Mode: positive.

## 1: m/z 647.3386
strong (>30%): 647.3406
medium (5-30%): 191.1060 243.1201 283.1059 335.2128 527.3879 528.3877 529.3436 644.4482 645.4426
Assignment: Unknown. Retention time: 7.0 min.

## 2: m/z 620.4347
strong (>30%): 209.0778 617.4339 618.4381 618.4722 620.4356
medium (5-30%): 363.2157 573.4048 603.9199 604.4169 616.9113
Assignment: Not annotated. Retention time: 8.6 min.

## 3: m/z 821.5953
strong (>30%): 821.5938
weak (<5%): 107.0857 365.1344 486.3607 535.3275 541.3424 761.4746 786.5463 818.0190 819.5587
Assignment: Fragments with one fitting formula: 107.0857 C8H11+. Retention time: 7.9 min.

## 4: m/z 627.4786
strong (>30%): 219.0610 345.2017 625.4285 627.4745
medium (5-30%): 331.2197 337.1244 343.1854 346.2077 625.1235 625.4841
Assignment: Unassigned. Retention time: 8.5 min.

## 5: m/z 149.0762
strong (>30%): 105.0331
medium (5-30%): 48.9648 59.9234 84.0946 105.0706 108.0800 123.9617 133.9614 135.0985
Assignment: No annotation. Retention time: 5.4 min.

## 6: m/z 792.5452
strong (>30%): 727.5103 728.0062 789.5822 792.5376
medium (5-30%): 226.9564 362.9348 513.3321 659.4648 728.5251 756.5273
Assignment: Precursor loses 2 H2O to 756.5273. Retention time: 9.2 min.

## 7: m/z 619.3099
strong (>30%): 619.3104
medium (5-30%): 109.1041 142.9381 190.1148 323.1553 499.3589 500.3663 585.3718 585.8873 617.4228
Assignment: Unassigned. Retention time: 6.1 min.

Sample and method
Source given for the study: Homo sapiens
MS platform: maXis
Study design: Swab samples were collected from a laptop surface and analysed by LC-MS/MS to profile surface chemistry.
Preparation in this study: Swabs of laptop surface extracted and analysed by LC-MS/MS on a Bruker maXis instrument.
Sample metadata: setting: laptop surface; material: laptop surface swab
Dataset: laptop v3
Repository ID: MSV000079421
